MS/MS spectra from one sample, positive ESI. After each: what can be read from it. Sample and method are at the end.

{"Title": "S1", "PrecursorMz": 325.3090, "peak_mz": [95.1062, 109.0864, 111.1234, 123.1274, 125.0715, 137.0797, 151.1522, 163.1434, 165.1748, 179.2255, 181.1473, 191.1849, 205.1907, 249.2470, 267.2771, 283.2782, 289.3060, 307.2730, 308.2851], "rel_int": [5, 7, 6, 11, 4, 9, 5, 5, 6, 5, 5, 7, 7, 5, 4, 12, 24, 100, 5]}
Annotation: Ion formula C21H41O2+; adduct and structure open. A better scan would help confirm this. Some main peaks are unassigned, so the spectrum may be mixed. It comes off at 1516 s.

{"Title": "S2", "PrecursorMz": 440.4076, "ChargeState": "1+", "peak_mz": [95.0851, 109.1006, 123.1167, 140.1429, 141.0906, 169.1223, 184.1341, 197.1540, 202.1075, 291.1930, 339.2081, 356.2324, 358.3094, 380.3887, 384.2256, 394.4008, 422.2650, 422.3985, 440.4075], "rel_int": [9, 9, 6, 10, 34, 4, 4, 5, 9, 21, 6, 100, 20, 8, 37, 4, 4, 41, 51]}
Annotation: Ion formula probably C27H54NO3+. It comes off at 1556 s.

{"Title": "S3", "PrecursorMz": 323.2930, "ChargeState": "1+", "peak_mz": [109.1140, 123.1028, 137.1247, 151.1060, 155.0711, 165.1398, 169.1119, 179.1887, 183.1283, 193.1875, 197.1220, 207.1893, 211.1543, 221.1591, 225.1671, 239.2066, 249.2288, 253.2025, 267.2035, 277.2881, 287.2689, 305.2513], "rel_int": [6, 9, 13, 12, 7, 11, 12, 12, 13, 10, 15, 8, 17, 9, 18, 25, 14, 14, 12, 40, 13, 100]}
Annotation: Ion formula C21H39O2+; adduct and structure open. A better scan would help confirm this. Some main peaks are unassigned, so the spectrum may be mixed. It comes off at 1543 s.

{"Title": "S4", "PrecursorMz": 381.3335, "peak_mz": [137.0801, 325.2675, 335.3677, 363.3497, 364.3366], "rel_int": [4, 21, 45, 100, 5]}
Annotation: Ion formula C24H45O3+; adduct and structure open. A better scan would help confirm this. Some main peaks are unassigned, so the spectrum may be mixed. It comes off at 1548 s.

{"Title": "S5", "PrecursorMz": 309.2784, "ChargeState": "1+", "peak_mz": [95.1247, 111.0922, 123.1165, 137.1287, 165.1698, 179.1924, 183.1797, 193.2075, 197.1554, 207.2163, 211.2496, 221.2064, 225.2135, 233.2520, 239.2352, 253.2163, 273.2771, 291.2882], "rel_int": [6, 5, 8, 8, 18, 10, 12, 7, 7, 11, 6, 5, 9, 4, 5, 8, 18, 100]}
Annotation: Ion formula probably C20H37O2+. Some main peaks are unassigned, so the spectrum may be mixed. It comes off at 1470 s.

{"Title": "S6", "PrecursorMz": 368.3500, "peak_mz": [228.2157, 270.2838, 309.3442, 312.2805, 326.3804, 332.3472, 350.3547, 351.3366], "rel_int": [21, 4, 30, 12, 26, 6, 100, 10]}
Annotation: Ion formula probably C23H46NO2+. A better scan would help confirm this. Some main peaks are unassigned, so the spectrum may be mixed. It comes off at 1494 s.

{"Title": "S7", "PrecursorMz": 912.1639, "ChargeState": "1+", "peak_mz": [93.0694, 107.0852, 135.1165, 153.1270, 171.1377, 199.1690, 227.2003, 276.0419, 283.0184, 340.0041], "rel_int": [5, 5, 21, 7, 13, 4, 17, 5, 8, 100], "annotation": ["C7H9+", "C8H11+", "C10H15+", "C10H17O+", "C10H19O2+", "C12H23O2+", "C14H27O2+", "", "", ""]}
Annotation: [M+H]+ of C27H44N7O20P3S; a weak lead is 3-Hydroxy-3-methylglutaryl-CoA, CC(O)(CC(=O)O)CC(=O)SCCNC(=O)CCNC(=O)C(O)C(C)(C)COP(=O)(O)OP(=O)(O)OCC1OC(n2cnc3c(N)ncnc32)C(O)C1OP(=O)(O)O or something close to it. A better scan would help confirm this. It comes off at 1492 s.
Possible structures for C27H44N7O20P3S [M+H]+ (probability): 3-Hydroxy-3-methylglutaryl-CoA, CC(O)(CC(=O)O)CC(=O)SCCNC(=O)CCNC(=O)C(O)C(C)(C)COP(=O)(O)OP(=O)(O)OCC1OC(n2cnc3c(N)ncnc32)C(O)C1OP(=O)(O)O, p=0.33; other, p=0.67

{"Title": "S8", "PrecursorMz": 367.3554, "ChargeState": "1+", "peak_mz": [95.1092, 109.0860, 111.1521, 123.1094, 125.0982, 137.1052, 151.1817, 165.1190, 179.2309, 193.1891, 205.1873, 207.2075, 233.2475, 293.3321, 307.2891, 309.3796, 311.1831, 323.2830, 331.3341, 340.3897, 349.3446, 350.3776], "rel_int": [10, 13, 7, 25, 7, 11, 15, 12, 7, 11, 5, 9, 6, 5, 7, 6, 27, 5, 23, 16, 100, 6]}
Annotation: A weak lead: FA 24:1, C24H46O2, [M+H]+. Some main peaks are unassigned, so the spectrum may be mixed. It comes off at 1554 s.

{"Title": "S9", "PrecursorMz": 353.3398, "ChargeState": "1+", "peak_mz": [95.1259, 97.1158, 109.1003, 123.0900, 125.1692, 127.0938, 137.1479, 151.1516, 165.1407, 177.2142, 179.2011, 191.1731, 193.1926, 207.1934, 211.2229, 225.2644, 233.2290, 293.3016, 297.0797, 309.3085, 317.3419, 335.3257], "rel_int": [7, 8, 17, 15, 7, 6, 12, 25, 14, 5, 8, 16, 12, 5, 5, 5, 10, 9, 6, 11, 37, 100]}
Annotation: Ion formula C23H45O2+; adduct and structure open. A better scan would help confirm this. It comes off at 1553 s.

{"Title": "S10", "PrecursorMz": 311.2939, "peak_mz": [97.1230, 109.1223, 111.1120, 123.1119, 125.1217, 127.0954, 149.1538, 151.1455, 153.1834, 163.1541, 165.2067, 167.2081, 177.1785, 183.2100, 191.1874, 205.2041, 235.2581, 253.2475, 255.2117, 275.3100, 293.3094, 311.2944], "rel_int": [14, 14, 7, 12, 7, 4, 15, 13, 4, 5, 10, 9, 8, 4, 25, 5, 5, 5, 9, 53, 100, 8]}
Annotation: Ion formula probably C20H39O2+. Some main peaks are unassigned, so the spectrum may be mixed. It comes off at 1512 s.

{"Title": "S11", "PrecursorMz": 209.1530, "peak_mz": [93.0694, 95.0852, 97.0644, 100.1117, 107.0853, 109.1010, 111.0800, 121.1008, 125.0960, 131.0853, 133.1011, 135.0802, 139.1228, 147.1169, 149.0231, 149.0963, 149.1323, 163.1480, 173.1322, 182.1901, 191.1429, 209.1527], "rel_int": [3, 15, 2, 8, 8, 4, 2, 3, 2, 4, 3, 2, 4, 3, 6, 2, 11, 6, 15, 7, 13, 100], "annotation": ["C7H9+ loss of C6H12O2", "C7H11+ loss of C6H10O2", "C6H9O+ loss of C7H12O", "", "C8H11+ loss of C5H10O2", "C8H13+ loss of C5H8O2", "C7H11O+ loss of C6H10O", "C9H13+ loss of C4H8O2", "C8H13O+ loss of C5H8O", "C10H11+ loss of C3H10O2", "C10H13+ loss of C3H8O2", "C9H11O+ loss of C4H10O", "", "C11H15+ loss of C2H6O2", "", "C10H13O+ loss of C3H8O", "C11H17+ loss of C2H4O2", "C12H19+ loss of CH2O2", "C13H17+ loss of 2 H2O", "", "C13H19O+ loss of H2O", "C13H21O2+ (precursor)"]}
Annotation: C13H21O2+; most likely C13H20O2 as [M+H]+. No structure assigned. It comes off at 1513 s.

{"Title": "S12", "PrecursorMz": 412.3901, "ChargeState": "1+", "peak_mz": [95.0851, 97.1005, 99.0912, 109.1011, 111.1165, 114.0903, 117.8382, 123.1164, 149.0595, 149.9561, 160.9030, 200.7979, 324.3258, 356.2303, 394.3683], "rel_int": [60, 33, 100, 55, 30, 32, 30, 71, 82, 28, 30, 26, 77, 97, 73], "annotation": ["C7H11+", "C7H13+", "C5H11N2+", "C8H13+", "C8H15+", "C6H12NO+", "", "C9H15+", "C9H9O2+", "", "", "", "C21H42NO+ loss of C3H8N2O", "", ""]}
Annotation: Ion formula probably C24H50N3O2+. A better scan would help confirm this. It comes off at 1472 s.

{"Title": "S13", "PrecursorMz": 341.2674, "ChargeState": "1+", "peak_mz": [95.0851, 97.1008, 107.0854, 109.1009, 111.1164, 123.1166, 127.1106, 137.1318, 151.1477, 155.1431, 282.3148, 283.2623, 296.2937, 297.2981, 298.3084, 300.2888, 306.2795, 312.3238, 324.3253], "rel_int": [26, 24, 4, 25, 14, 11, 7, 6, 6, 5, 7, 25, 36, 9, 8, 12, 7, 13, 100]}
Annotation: Ion formula probably C20H37O4+. It comes off at 1557 s.

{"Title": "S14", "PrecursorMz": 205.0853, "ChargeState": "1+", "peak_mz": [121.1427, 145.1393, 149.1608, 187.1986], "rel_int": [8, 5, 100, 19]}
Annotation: Ion formula probably C12H13O3+. A better scan would help confirm this. Some main peaks are unassigned, so the spectrum may be mixed. It comes off at 1505 s.

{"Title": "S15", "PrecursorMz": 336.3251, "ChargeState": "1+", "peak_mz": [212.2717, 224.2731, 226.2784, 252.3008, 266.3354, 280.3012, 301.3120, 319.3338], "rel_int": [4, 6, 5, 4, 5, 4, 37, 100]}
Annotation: Ion formula C22H42NO+; adduct and structure open. A better scan would help confirm this. Some main peaks are unassigned, so the spectrum may be mixed. It comes off at 1508 s.

{"Title": "S16", "PrecursorMz": 403.2019, "ChargeState": "1+", "peak_mz": [149.0593, 291.0775, 300.3257, 347.1398, 403.2026], "rel_int": [3, 24, 3, 76, 100], "annotation": ["", "C15H16O4P+ loss of C8H16", "", "C19H24O4P+ loss of C4H8", "C23H32O4P+ (precursor)"]}
Annotation: Ion formula probably C23H32O4P+. It comes off at 1518 s.
Possible structures for C23H31O4P [M+H]+ (probability): Cc1cc2c(c(C(C)(C)C)c1)OP(=O)(O)Oc1c(cc(C)cc1C(C)(C)C)C2, p=0.46; other, p=0.54

{"Title": "S17", "PrecursorMz": 365.3399, "ChargeState": "1+", "peak_mz": [95.0851, 97.1008, 99.0799, 107.0853, 109.1009, 111.1164, 121.1010, 123.0803, 123.1166, 135.1166, 137.0961, 137.1322, 139.1117, 149.1322, 151.1477, 163.1476, 165.1635, 251.1976, 252.2011, 253.1216, 309.1815, 320.2939], "rel_int": [53, 18, 13, 16, 86, 22, 24, 14, 100, 19, 11, 33, 10, 18, 26, 13, 14, 14, 23, 11, 28, 20], "annotation": ["C7H11+", "C7H13+", "C6H11O+", "C8H11+", "C8H13+", "C8H15+", "C9H13+", "C8H11O+", "C9H15+", "C10H15+", "C9H13O+", "C10H17+", "C9H15O+", "C11H17+", "C11H19+", "C12H19+", "C12H21+", "", "", "", "", ""]}
Annotation: C24H45O2+; most likely C24H44O2 as [M+H]+. No structure assigned. It comes off at 1486 s.

{"Title": "S18", "PrecursorMz": 740.5500, "ChargeState": "1+", "peak_mz": [133.0857, 171.1378, 227.2003, 309.2781], "rel_int": [8, 22, 23, 100], "annotation": ["C6H13O3+", "C10H19O2+", "C14H27O2+", "C20H37O2+"]}
Annotation: Ion formula probably C38H78NO12+. This spectrum alone may not be enough to confirm it. It comes off at 1491 s.
Possible structures for C38H74O12 [M+NH4]+ (probability): CCCCCCCCCCCC(=O)OCCOCCOCCOCCOCCOCCOCCOCCOCCOC(=O)CCCCCCC, p=0.39; other, p=0.61

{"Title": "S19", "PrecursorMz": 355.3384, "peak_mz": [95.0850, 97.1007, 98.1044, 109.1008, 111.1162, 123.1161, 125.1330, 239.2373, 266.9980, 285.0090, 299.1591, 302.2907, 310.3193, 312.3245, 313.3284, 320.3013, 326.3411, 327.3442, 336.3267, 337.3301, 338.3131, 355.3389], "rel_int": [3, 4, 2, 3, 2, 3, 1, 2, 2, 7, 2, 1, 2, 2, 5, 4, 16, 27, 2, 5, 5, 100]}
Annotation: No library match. Formula: undetermined. Neutral losses: NH3 to 338.3131, CO to 327.3442, H2O + NH3 to 320.3013, C2H2O to 313.3284. Small ions: 125.1330 C9H17+, 123.1161 C9H15+, 111.1162 C8H15+, 109.1008 C8H13+, 97.1007 C7H13+, 95.0850 C7H11+. It comes off at 1476 s.

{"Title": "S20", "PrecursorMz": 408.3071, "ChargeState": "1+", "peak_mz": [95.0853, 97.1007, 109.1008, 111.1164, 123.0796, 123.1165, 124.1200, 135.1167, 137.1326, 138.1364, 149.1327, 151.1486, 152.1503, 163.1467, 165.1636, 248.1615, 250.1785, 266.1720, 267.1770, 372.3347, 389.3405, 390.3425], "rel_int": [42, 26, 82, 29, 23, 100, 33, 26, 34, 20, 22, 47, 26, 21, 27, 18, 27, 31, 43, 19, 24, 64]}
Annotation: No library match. Formula: undetermined. Small ions: 165.1636 C12H21+, 151.1486 C11H19+, 149.1327 C11H17+, 137.1326 C10H17+, 135.1167 C10H15+, 123.1165 C9H15+, 111.1164 C8H15+, 109.1008 C8H13+, 97.1007 C7H13+, 95.0853 C7H11+. It comes off at 1487 s.

{"Title": "S21", "PrecursorMz": 293.2826, "peak_mz": [109.1192, 111.0868, 121.1190, 123.1528, 125.1416, 137.1407, 149.1195, 151.1510, 153.1948, 165.1610, 179.1691, 181.2270, 191.2076, 195.1595, 205.2385, 209.2151, 223.2572, 235.2688, 237.2412, 275.2722, 293.2816], "rel_int": [12, 8, 6, 18, 10, 8, 12, 10, 6, 10, 7, 6, 36, 5, 7, 7, 5, 11, 5, 100, 5], "annotation": ["", "", "", "", "", "", "", "", "", "", "", "", "", "", "", "", "", "", "", "C20H35+ loss of H2O", "C20H37O+ (precursor)"]}
Annotation: Ion formula probably C20H37O+. It comes off at 1518 s.
Possible structures for C20H36O [M+H]+ (probability): CC(=CCO)CCC1C(C)CCC2C(C)(C)CCCC12C, p=0.10; CC1CCCC2(C)CCC3C(C)CC(O)C(CC12)C3(C)C, p=0.03; other, p=0.87

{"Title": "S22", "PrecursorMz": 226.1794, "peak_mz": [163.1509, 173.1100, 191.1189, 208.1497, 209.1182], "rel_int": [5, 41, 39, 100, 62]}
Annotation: Ion formula C13H24NO2+; adduct and structure open. A better scan would help confirm this. Some main peaks are unassigned, so the spectrum may be mixed. It comes off at 1505 s.

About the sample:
Species: Homo sapiens
Instrument: LTQ Orbitrap Velos
Study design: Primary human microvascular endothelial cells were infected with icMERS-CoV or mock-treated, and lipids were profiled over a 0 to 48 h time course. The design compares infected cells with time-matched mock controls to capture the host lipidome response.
Sample: material: primary human microvascular endothelial cells; extract: MPLEx chloroform phase (lipids); time: 0 h; treatment: mock infection; method: lipidomics, positive mode, HSS T3 column, LTQ Orbitrap Velos
Dataset: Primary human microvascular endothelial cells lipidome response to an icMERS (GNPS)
